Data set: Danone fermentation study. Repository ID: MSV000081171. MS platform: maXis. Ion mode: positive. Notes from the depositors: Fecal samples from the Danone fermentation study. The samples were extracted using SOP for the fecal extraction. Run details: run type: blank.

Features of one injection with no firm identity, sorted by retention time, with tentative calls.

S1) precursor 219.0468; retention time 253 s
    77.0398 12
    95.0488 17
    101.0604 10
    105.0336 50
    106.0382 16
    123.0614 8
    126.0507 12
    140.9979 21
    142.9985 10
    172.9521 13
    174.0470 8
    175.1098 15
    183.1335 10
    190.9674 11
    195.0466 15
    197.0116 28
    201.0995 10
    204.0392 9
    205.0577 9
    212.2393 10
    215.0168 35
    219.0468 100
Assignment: [M+H]+ of C12H10O2S; best candidate, uncertain: Diphenylsulfone, O=S(=O)(c1ccccc1)c1ccccc1.

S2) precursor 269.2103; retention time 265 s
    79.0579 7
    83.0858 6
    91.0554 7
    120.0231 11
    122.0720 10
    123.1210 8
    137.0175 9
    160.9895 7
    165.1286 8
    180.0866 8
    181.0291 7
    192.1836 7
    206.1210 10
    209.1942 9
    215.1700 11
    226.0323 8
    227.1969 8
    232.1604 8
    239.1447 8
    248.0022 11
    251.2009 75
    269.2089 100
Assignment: Best ion formula, uncertain: C16H29O3+.

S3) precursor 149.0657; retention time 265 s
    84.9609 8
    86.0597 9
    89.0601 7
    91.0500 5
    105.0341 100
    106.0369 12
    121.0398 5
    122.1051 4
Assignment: No formula scored well. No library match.

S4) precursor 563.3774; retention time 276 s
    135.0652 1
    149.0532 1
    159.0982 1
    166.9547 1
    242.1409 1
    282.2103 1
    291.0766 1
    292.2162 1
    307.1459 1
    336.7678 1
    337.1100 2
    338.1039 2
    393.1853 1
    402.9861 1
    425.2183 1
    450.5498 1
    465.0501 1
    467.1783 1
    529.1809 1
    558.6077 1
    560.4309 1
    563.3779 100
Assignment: Ion formula C27H56NaO10+; adduct and structure open. This ion alone may not settle the call.

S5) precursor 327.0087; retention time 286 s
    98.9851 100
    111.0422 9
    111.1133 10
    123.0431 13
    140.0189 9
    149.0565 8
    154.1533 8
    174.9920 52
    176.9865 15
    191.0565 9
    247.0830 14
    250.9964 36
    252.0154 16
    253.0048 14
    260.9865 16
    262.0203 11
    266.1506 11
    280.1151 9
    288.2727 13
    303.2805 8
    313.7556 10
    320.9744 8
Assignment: Ion formula C9H19Cl3O4P+; adduct and structure open.

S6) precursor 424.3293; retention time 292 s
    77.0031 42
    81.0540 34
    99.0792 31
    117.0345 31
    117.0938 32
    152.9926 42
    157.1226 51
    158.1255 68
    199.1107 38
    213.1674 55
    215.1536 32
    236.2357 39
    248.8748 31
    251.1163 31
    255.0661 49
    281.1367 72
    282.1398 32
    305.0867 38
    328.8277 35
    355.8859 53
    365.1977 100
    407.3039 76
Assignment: Precursor loses NH3 to 407.3039. Low-mass fragments fit 157.1226 C9H17O2+. No formula scored well. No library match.

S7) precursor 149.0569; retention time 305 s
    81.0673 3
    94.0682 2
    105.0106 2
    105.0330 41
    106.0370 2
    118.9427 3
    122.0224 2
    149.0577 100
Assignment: Best ion formula, uncertain: C7H10NaO2+. Possibly formed in the source.

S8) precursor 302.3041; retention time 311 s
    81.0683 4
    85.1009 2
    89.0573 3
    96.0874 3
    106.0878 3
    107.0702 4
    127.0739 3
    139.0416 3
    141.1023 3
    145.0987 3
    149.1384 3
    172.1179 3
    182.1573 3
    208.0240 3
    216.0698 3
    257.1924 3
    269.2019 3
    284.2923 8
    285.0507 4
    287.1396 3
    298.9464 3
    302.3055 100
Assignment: Best ion formula, uncertain: C18H40NO2+. A better scan would help confirm this.
